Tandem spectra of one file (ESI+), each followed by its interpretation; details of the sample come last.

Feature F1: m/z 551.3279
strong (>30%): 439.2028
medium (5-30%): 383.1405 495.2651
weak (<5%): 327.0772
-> [M+H]+ of C34H47O4P; best candidate, uncertain: bis(2,4-ditert-butylphenyl) phenyl phosphate, CC(C)(C)c1ccc(OP(=O)(Oc2ccccc2)Oc2ccc(C(C)(C)C)cc2C(C)(C)C)c(C(C)(C)C)c1. (p = 0.55). Elutes at 42.8 min.
Peaks: 495.2651 C30H40O4P+ loss of C4H8; 439.2028 C26H32O4P+; 383.1405 C22H24O4P+
Possible structures for C34H47O4P [M+H]+ (probability): bis(2,4-ditert-butylphenyl) phenyl phosphate, CC(C)(C)c1ccc(OP(=O)(Oc2ccccc2)Oc2ccc(C(C)(C)C)cc2C(C)(C)C)c(C(C)(C)C)c1 0.55; something else 0.45

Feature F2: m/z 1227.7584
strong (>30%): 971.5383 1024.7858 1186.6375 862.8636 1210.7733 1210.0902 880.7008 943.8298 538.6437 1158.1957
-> Best ion formula, uncertain: C60H111N2O23+. This ion alone may not settle the call. Elutes at 43.7 min.

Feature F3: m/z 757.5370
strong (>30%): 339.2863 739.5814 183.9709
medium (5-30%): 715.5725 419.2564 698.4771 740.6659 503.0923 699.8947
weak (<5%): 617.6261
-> Best ion formula, uncertain: C42H78O9P+. Elutes at 42.9 min.

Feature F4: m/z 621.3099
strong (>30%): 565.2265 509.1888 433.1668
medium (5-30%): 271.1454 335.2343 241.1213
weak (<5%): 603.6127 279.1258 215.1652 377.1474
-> The ion is C33H51O7P2+. A better scan would help confirm this. Elutes at 42.5 min.

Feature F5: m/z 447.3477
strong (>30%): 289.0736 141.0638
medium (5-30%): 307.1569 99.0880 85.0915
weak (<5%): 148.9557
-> Best ion formula, uncertain: C28H47O4+. A better scan would help confirm this. Some main peaks are unassigned, so the spectrum may be mixed. Elutes at 42.9 min.

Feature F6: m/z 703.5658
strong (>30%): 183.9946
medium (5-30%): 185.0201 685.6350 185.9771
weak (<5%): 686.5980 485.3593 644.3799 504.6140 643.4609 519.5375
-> Best ion formula, uncertain: C39H78N2O6P+. What was isolated is the M+2 isotope of that ion. Elutes at 42.6 min.

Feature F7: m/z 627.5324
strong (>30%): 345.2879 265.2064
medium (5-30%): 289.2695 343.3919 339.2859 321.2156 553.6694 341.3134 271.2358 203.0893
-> The ion is C41H71O4+. A better scan would help confirm this. Elutes at 42.5 min.

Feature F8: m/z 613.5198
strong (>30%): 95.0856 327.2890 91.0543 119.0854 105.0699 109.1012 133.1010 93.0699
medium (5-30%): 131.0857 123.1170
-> Best ion formula, uncertain: C40H69O4+. Elutes at 43.0 min.
Peaks: 327.2890 C20H39O3+; 133.1010 C10H13+; 131.0857 C10H11+; 123.1170 C9H15+; 119.0854 C9H11+; 109.1012 C8H13+; 105.0699 C8H9+; 95.0856 C7H11+; 93.0699 C7H9+; 91.0543 C7H7+

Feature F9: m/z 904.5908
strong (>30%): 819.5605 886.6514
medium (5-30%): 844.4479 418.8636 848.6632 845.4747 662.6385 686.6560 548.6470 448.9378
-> Best ion formula, uncertain: C47H87NO13P+. Elutes at 43.6 min.

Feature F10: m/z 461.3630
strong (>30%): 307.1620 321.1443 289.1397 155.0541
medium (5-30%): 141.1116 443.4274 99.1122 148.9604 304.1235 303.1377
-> Best ion formula, uncertain: C29H49O4+. A better scan would help confirm this. Some main peaks are unassigned, so the spectrum may be mixed. Elutes at 43.2 min.

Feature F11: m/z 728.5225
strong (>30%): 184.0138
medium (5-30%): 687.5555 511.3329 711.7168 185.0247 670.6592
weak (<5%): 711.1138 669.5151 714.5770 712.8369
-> Best ion formula, uncertain: C40H75NO8P+. (p = 0.58). Elutes at 43.1 min.

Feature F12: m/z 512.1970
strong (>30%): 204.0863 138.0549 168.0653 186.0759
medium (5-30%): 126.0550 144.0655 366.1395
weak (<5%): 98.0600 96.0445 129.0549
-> Tentatively globo-H, CC(=O)NC1C(O)OC(CO)C(O)C1OC1OC(CO)C(O)C(O)C1OC1OC(C)C(O)C(O)C1O or a related isomer (C20H35NO15, [M+H-H2O]+). Likely class: Organooxygen compounds. (p = 0.52). Elutes at 43.5 min.
Peaks: 366.1395 C14H24NO10+; 204.0863 C8H14NO5+; 186.0759 C8H12NO4+; 168.0653 C8H10NO3+; 144.0655 C6H10NO3+; 138.0549 C7H8NO2+; 126.0550 C6H8NO2+
Possible structures for C20H35NO15 [M+H-H2O]+ (probability): globo-H, CC(=O)NC1C(O)OC(CO)C(O)C1OC1OC(CO)C(O)C(O)C1OC1OC(C)C(O)C(O)C1O 0.31; Glycan Le-X Trisaccharide, CC(=O)NC1C(O)OC(CO)C(OC2OC(CO)C(O)C(O)C2O)C1OC1OC(C)C(O)C(O)C1O 0.08; Glycan Le-A Trisaccharide, CC(=O)NC1C(O)OC(CO)C(OC2OC(C)C(O)C(O)C2O)C1OC1OC(CO)C(O)C(O)C1O 0.06; something else 0.55

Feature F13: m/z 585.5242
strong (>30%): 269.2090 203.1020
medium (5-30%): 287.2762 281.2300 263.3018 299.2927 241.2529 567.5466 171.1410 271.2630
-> Best ion formula, uncertain: C39H69O3+. A better scan would help confirm this. Elutes at 43.1 min.

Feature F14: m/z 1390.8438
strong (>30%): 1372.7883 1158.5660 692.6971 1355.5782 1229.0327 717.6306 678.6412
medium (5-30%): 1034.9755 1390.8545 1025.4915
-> The ion is C66H124N3O27+. This ion alone may not settle the call. Some main peaks are unassigned, so the spectrum may be mixed. Elutes at 43.4 min.

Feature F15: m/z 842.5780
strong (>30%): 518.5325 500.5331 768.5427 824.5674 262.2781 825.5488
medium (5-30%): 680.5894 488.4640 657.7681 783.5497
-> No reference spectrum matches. No formula scored well. Mass differences fit NH3 to 825.5488, H2O to 824.5674. Elutes at 43.6 min.

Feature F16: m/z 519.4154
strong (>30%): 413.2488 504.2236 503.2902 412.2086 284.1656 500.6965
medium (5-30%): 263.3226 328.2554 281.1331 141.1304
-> Best ion formula, uncertain: C31H55N2O4+. A better scan would help confirm this. Elutes at 43.5 min.

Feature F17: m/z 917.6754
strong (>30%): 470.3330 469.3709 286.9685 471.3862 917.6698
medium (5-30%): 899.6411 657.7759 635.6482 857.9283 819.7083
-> Best ion formula, uncertain: C53H94N2O8P+. (p = 0.56). Elutes at 43.2 min.
Peaks: 917.6698 C53H94N2O8P+ precursor; 899.6411 C53H90NO8P+•

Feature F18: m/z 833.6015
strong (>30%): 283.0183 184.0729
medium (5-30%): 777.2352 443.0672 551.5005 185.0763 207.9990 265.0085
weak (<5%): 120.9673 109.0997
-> Best ion formula, uncertain: C44H86N2O10P+. This ion alone may not settle the call. Elutes at 43.4 min.

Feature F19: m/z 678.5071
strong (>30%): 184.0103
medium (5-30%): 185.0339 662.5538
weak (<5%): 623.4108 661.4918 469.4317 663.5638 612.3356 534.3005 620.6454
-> The ion is C36H73NO8P+. A better scan would help confirm this. Elutes at 42.4 min.

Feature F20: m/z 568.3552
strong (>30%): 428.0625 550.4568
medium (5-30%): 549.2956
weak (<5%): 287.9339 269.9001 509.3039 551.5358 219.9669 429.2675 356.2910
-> Best ion formula, uncertain: C34H51NO4P+. This ion alone may not settle the call. Some main peaks are unassigned, so the spectrum may be mixed. Elutes at 43.1 min.

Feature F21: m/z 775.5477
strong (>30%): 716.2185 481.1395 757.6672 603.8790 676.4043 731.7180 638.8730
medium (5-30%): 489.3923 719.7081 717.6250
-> Best ion formula, uncertain: C42H80O10P+. This ion alone may not settle the call. Elutes at 42.8 min.

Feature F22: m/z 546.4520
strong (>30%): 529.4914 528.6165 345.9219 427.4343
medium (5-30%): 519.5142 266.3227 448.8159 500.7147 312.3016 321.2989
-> Best ion formula, uncertain: C34H60NO4+. A better scan would help confirm this. Elutes at 43.2 min.

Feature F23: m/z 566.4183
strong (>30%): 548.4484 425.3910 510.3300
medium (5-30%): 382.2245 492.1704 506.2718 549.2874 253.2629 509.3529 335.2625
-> Best ion formula, uncertain: C29H61NO7P+. Elutes at 42.8 min.

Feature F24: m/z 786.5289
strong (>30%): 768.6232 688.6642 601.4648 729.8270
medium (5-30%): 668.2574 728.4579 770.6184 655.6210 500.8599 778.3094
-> Best ion formula, uncertain: C42H77NO10P+. A better scan would help confirm this. Elutes at 43.7 min.

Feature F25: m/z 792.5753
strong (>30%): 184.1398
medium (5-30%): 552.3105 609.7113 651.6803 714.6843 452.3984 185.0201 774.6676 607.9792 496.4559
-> Best ion formula, uncertain: C42H83NO10P+. Some main peaks are unassigned, so the spectrum may be mixed. Elutes at 43.5 min.

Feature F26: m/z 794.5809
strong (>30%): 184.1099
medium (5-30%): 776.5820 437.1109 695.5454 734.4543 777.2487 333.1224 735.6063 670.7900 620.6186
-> Best ion formula, uncertain: C42H83NO10P+. What was isolated is the M+2 isotope of that ion. Elutes at 43.2 min.

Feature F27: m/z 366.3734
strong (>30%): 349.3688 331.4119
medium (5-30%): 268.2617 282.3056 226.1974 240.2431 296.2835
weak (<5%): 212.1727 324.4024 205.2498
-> Best ion formula, uncertain: C24H48NO+. (p = 0.55). Elutes at 42.9 min.

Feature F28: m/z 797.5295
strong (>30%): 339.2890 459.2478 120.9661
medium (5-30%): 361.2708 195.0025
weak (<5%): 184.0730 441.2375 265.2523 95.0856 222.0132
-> Best ion formula, uncertain: C42H79NaO10P+. Elutes at 42.9 min.
Peaks: 459.2478 C21H41NaO7P+; 361.2708 C21H38NaO3+; 339.2890 C21H39O3+; 195.0025 C3H9NaO6P+

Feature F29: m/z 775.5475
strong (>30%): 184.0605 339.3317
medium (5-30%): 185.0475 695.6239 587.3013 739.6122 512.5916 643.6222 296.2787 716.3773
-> Best ion formula, uncertain: C42H80O10P+. This ion alone may not settle the call. Some main peaks are unassigned, so the spectrum may be mixed. Elutes at 43.8 min.

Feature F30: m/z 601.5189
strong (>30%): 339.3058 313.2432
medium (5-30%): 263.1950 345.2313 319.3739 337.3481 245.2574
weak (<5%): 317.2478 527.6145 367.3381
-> Best ion formula, uncertain: C39H69O4+. Elutes at 43.4 min.
Peaks: 339.3058 C25H39+; 337.3481 C23H45O+; 317.2478 C21H33O2+

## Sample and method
Species: Homo sapiens
Acquired on: LTQ Orbitrap Velos
Strain: Calu-3
Method: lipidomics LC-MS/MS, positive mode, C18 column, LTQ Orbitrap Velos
Time: 12 h
Extract: MPLEx chloroform/methanol, organic phase (lipids)
Treatment: mock infection
Material: cultured lung cells, lipid extract
Project: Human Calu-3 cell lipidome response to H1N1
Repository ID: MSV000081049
